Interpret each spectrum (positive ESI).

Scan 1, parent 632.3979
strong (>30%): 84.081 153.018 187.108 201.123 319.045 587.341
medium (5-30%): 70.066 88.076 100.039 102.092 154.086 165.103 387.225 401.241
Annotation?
C28H54N7O9+; most likely C28H53N7O9 as [M+H]+. No structure assigned. Retention 72 s.
Assigned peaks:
  70.066 C4H8N+
  84.081 C5H10N+
  88.076 C4H10NO+
  100.039 C4H6NO2+
  102.092 C5H12NO+
  153.018 C7H5O4+
  154.086 C8H12NO2+
  165.103 C9H13N2O+
  187.108 C8H15N2O3+
  201.123 C9H17N2O3+
  319.045 C15H11O8+
  387.225 C17H31N4O6+
  587.341 C26H47N6O9+

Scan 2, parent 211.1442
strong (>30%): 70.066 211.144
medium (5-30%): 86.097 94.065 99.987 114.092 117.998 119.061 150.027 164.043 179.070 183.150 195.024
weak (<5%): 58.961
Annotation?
Tentatively Cyclo(proline-leucine), CC(C)CC1NC(=O)C2CCCN2C1=O or a related isomer (C11H18N2O2, [M+H]+). Retention 85 s.
Assigned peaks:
  70.066 C4H8N+
  86.097 C5H12N+
  94.065 C6H8N+
  114.092 C6H12NO+
  183.150 C10H19N2O+
  211.144 C11H19N2O2+ precursor
Chance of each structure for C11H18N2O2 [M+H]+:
  Cyclo(proline-leucine), CC(C)CC1NC(=O)C2CCCN2C1=O (58%)
  none of these (42%)

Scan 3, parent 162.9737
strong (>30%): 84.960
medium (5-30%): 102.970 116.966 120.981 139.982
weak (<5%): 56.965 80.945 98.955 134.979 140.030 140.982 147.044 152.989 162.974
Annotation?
Reads as calcium adduct ion (CaC3H7O3S+). Retention 62 s.

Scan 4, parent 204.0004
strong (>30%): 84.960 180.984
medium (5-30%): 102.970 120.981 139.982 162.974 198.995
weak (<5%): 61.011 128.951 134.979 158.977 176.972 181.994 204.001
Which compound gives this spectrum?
Likely inorganic or metal-containing ion. Retention 77 s.

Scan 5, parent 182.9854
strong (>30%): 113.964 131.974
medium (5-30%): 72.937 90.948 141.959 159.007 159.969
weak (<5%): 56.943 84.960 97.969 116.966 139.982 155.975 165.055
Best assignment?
Likely inorganic or metal-containing ion. Retention 82 s.

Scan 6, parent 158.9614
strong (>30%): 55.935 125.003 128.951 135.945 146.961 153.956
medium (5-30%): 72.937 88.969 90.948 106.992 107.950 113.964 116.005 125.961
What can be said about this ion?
Likely inorganic or metal-containing ion. Retention 64 s.

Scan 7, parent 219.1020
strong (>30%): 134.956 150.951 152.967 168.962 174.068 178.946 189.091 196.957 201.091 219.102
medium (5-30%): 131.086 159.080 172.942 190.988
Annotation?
Best ion formula, uncertain: C13H15O3+. Some main peaks are unassigned, so the spectrum may be mixed. Retention 82 s.

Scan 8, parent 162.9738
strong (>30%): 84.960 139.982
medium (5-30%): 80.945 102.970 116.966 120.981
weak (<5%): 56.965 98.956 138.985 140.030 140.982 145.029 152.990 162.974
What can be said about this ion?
Likely inorganic or metal-containing ion. Retention 88 s.

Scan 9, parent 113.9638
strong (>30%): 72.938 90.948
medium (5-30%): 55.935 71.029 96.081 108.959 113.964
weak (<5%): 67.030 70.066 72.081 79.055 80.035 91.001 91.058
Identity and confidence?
Reads as iron adduct ion (FeC2H4NO+). Retention 85 s.

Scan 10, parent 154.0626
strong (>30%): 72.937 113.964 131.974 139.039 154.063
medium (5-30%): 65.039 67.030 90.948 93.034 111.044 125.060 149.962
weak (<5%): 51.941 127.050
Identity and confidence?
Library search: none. No formula scored well. Small ions: 139.039 C7H7O3+, 125.060 C7H9O2+, 111.044 C6H7O2+, 93.034 C6H5O+, 67.030 C3H3N2+, 65.039 C5H5+. Retention 76 s.

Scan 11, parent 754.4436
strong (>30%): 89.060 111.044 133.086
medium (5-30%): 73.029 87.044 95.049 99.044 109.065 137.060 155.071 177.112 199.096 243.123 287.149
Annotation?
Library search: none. Ranked ion formulas (unconfirmed): C32H68NO18+ 0.26. Small ions: 155.071 C8H11O3+, 133.086 C6H13O3+, 111.044 C6H7O2+, 109.065 C7H9O+, 99.044 C5H7O2+, 95.049 C6H7O+, 89.060 C4H9O2+, 87.044 C4H7O2+, 73.029 C3H5O2+. Possible markers: 133.086 (polyethylene glycol unit), 89.060 (polyethylene glycol unit). Retention 67 s.

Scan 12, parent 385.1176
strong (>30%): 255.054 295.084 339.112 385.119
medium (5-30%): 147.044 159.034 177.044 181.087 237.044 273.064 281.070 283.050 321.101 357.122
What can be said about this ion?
Reads as calcium adduct ion (CaC16H25O8+). Retention 80 s.

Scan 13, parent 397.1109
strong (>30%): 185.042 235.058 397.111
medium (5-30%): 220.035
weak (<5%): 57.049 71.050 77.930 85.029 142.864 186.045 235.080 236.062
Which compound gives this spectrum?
[M+Na]+ of C16H22O10; probably 1-O-(3,4,5-Trimethoxybenzoyl)-b-D-glucopyranoside, COc1cc(C(=O)OC2OC(CO)C(O)C(O)C2O)cc(OC)c1OC or a near isomer. Retention 74 s.
Assigned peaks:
  185.042 C6H10NaO5+
  235.058 C10H12NaO5+
  397.111 C16H22NaO10+ precursor
Chance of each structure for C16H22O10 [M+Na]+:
  1-O-(3,4,5-Trimethoxybenzoyl)-b-D-glucopyranoside, COc1cc(C(=O)OC2OC(CO)C(O)C(O)C2O)cc(OC)c1OC (13%)
  none of these (87%)

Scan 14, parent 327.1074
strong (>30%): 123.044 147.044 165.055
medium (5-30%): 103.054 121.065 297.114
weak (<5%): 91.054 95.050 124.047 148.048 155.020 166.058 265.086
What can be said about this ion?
Tentatively O=C(O)C=Cc1ccccc1OC1OC(CO)C(O)C(O)C1O or a related isomer (C15H18O8, [M+H]+). Retention 68 s.
Assigned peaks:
  103.054 C8H7+
  121.065 C8H9O+
  123.044 C7H7O2+
  147.044 C9H7O2+
  165.055 C9H9O3+
Chance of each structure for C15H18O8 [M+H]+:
  O=C(O)C=Cc1ccccc1OC1OC(CO)C(O)C(O)C1O (68%)
  O=C(C=Cc1ccccc1O)OC1OC(CO)C(O)C(O)C1O (4%)
  none of these (28%)

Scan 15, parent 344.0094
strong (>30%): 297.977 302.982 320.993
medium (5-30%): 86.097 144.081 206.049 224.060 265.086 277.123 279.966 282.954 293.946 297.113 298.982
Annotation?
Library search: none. No formula scored well. Small ions: 86.097 C5H12N+. Retention 87 s.

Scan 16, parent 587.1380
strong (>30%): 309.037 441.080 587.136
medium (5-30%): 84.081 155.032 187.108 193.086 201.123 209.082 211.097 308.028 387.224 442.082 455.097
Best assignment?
Tentatively CC1OC(Oc2c(-c3ccc(O)cc3)oc3cc(OC4OC(CO)C(O)C4O)cc(O)c3c2=O)C(O)C(O)C1O or a related isomer (C26H28O14, [M+Na]+). Class: Flavonoids. Retention 88 s.
Assigned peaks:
  155.032 C5H8NaO4+
  193.086 C11H13O3+
  209.082 C11H13O4+
  211.097 C11H15O4+
  309.037 C15H10NaO6+
  441.080 C20H18NaO10+
  455.097 C23H19O10+
  587.136 C26H28NaO14+ precursor
Chance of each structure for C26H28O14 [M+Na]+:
  CC1OC(Oc2c(-c3ccc(O)cc3)oc3cc(OC4OC(CO)C(O)C4O)cc(O)c3c2=O)C(O)C(O)C1O (18%)
  Kaenpferol 3-xyloside 7-rhamnoside, CC1OC(Oc2cc(O)c3c(=O)c(OC4OCC(O)C(O)C4O)c(-c4ccc(O)cc4)oc3c2)C(O)C(O)C1O (11%)
  Kaempferol 3-arabinofuranoside-7-rhamnoside, CC1OC(Oc2cc(O)c3c(=O)c(OC4OC(CO)C(O)C4O)c(-c4ccc(O)cc4)oc3c2)C(O)C(O)C1O (7%)
  none of these (64%)

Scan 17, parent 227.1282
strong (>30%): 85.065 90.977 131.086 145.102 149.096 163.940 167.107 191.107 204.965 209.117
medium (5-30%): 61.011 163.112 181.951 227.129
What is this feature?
C12H19O4+; most likely C12H18O4 as [M+H]+. No structure assigned. Retention 87 s.
Assigned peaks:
  85.065 C5H9O+
  131.086 C10H11+
  145.102 C11H13+
  149.096 C10H13O+
  163.112 C11H15O+
  167.107 C10H15O2+
  191.107 C12H15O2+
  209.117 C12H17O3+
  227.129 C12H19O4+ precursor
Chance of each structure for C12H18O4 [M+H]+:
  12-hydroxyjasmonic acid, O=C(O)CC1CCC(=O)C1CC=CCCO (14%)
  5-[2-(5-acetyloxolan-2-yl)ethyl]oxolan-2-one, CC(=O)C1CCC(CCC2CCC(=O)O2)O1 (3%)
  none of these (83%)

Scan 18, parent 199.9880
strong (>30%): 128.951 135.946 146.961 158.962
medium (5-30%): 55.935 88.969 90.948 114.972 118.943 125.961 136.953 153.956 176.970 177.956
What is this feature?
Likely inorganic or metal-containing ion. Retention 78 s.

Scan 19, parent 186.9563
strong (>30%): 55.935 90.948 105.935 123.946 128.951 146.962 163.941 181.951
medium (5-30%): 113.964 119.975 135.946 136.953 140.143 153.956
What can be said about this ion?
Likely inorganic or metal-containing ion. Retention 73 s.

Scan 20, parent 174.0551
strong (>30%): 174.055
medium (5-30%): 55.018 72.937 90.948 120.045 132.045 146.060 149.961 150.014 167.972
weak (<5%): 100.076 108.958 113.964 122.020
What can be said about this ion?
Best ion formula, uncertain: C10H8NO2+. Retention 65 s.

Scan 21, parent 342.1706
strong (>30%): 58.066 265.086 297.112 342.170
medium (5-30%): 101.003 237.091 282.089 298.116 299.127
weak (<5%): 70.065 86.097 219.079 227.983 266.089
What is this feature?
Ion formula C20H24NO4+; adduct and structure open. Class: Aporphines. Retention 63 s.
Assigned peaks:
  58.066 C3H8N+
  237.091 C16H13O2+
  265.086 C17H13O3+
  282.089 C17H14O4+•
  297.112 C18H17O4+
  342.170 C20H24NO4+ precursor
Chance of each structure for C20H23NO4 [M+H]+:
  Magnoflorine, COc1cc2c3c(c1[O-])-c1c(ccc(OC)c1O)CC3[N+](C)(C)CC2 (30%)
  none of these (70%)

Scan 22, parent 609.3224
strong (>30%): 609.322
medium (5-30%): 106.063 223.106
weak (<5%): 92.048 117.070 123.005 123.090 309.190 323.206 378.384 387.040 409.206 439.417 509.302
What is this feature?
[M+Na]+ of C26H46N6O9, probably desmethylenylnocardamine, O=C1CCC(=O)N(O)CCCCCNC(=O)CCC(=O)N(O)CCCCNC(=O)CCC(=O)N(O)CCCCCN1. Class: Macrolactams. Retention 67 s.
Assigned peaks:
  92.048 C4H7NNa+
  106.063 C5H9NNa+
  117.070 C9H9+
  123.005 C4H4NaO3+
  123.090 C5H12N2Na+
  223.106 C9H16N2NaO3+
  609.322 C26H46N6NaO9+ precursor
Chance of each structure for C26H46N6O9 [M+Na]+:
  desmethylenylnocardamine, O=C1CCC(=O)N(O)CCCCCNC(=O)CCC(=O)N(O)CCCCNC(=O)CCC(=O)N(O)CCCCCN1 (81%)
  none of these (19%)

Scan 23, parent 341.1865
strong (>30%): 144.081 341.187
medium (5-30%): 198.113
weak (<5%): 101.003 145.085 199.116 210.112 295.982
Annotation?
Tentatively Yohimbic Acid, O=C(O)C1C(O)CCC2CN3CCc4c([nH]c5ccccc45)C3CC21 (C20H24N2O3, [M+H]+). Retention 83 s.
Assigned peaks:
  144.081 C10H10N+
  198.113 C10H16NO3+
  210.112 C11H16NO3+
  341.187 C20H25N2O3+ precursor
Chance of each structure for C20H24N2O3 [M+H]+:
  Yohimbic Acid, O=C(O)C1C(O)CCC2CN3CCc4c([nH]c5ccccc45)C3CC21 (52%)
  O=C(O)C1CCCC2CN3CCc4c([nH]c5ccccc45)C3C(O)C21 (7%)
  CC1OCC(C(=O)O)C2CC3c4[nH]c5ccccc5c4CCN3CC12 (in silico) (4%)
  none of these (37%)

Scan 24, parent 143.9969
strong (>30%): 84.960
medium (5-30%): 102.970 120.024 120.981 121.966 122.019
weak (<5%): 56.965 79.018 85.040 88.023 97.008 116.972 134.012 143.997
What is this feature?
Likely inorganic or metal-containing ion. Retention 73 s.

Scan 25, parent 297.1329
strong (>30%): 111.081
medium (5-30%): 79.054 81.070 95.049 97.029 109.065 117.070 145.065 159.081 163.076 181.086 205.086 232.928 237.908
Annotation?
Best ion formula, uncertain: C15H21O6+. Retention 80 s.
Assigned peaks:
  79.054 C6H7+
  81.070 C6H9+
  95.049 C6H7O+
  97.029 C5H5O2+
  109.065 C7H9O+
  111.081 C7H11O+
  117.070 C9H9+
  145.065 C10H9O+
  159.081 C11H11O+
  163.076 C10H11O2+
  181.086 C10H13O3+
  205.086 C12H13O3+

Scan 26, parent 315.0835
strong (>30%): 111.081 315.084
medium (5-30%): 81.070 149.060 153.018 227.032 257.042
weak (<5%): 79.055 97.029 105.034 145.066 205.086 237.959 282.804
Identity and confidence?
C15H16NaO6+; most likely C15H16O6 as [M+Na]+. No structure assigned. Retention 81 s.
Assigned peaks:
  79.055 C6H7+
  81.070 C6H9+
  97.029 C5H5O2+
  105.034 C7H5O+
  111.081 C7H11O+
  149.060 C9H9O2+
  153.018 C7H5O4+
  205.086 C12H13O3+
  227.032 C11H8NaO4+
  257.042 C12H10NaO5+
  315.084 C15H16NaO6+ precursor

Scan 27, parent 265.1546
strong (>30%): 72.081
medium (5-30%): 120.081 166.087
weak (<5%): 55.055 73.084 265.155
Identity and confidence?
[M+H]+ of C14H20N2O3; probably Valylphenylalanine, CC(C)C(N)C(=O)NC(Cc1ccccc1)C(=O)O or a near isomer. Class: Carboxylic acids and derivatives. Retention 85 s.
Assigned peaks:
  55.055 C4H7+
  72.081 C4H10N+
  120.081 C8H10N+
  166.087 C9H12NO2+
  265.155 C14H21N2O3+ precursor
Chance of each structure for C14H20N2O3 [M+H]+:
  Valylphenylalanine, CC(C)C(N)C(=O)NC(Cc1ccccc1)C(=O)O (77%)
  none of these (23%)

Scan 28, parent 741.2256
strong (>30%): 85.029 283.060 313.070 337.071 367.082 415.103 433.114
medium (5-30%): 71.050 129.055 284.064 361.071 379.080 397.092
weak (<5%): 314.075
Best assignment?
Tentatively 7-O-[alpha-rhamnosyl-(1->2)-glucosyl]isovitexin, CC1OC(OC2C(Oc3cc4oc(-c5ccc(O)cc5)cc(=O)c4c(O)c3C3OC(CO)C(O)C(O)C3O)OC(CO)C(O)C2O)C(O)C(O)C1O or a related isomer (C33H40O19, [M+H]+). Retention 88 s.
Assigned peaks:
  71.050 C4H7O+
  85.029 C4H5O2+
  129.055 C6H9O3+
  283.060 C16H11O5+
  313.070 C17H13O6+
  337.071 C19H13O6+
  361.071 C21H13O6+
  367.082 C20H15O7+
  397.092 C21H17O8+
  415.103 C21H19O9+
  433.114 C21H21O10+
Chance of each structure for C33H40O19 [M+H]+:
  7-O-[alpha-rhamnosyl-(1->2)-glucosyl]isovitexin, CC1OC(OC2C(Oc3cc4oc(-c5ccc(O)cc5)cc(=O)c4c(O)c3C3OC(CO)C(O)C(O)C3O)OC(CO)C(O)C2O)C(O)C(O)C1O (21%)
  CC1OC(OCC2OC(Oc3cc4oc(-c5ccc(O)cc5)cc(=O)c4c(O)c3C3OC(CO)C(O)C(O)C3O)C(O)C(O)C2O)C(O)C(O)C1O (4%)
  none of these (75%)

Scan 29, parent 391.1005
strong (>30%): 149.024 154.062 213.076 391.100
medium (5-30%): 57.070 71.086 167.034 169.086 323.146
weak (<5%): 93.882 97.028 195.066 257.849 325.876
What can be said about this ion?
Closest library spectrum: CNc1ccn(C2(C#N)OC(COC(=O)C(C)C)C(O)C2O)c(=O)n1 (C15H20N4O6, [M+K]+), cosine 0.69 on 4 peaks; too weak to name it. Ranked ion formulas (unconfirmed): C17H20NaO9+ 0.54; C12H24O12P+ 0.33; C14H24KO10+ 0.09. If right, neutral C17H20O9, [M+Na]+. Under C17H20NaO9+: main product ions: 213.076 C10H13O5+, 169.086 C9H13O3+, 167.034 C8H7O4+, 149.024 C8H5O3+, 71.086 C5H11+, 57.070 C4H9+. Retention 82 s.

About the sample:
Acquired on: Q-Exactive plus
Preparation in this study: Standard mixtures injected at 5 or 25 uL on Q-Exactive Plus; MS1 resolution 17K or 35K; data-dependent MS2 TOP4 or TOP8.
Run details: material: NIH standard mixture; dose: concentration level 1; run type: standard; method: MS1 resolution 35K, TOP4
Study: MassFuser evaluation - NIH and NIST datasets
Tags: MassFuser, Q-Exactive, Standard mixture, Matrix
MassIVE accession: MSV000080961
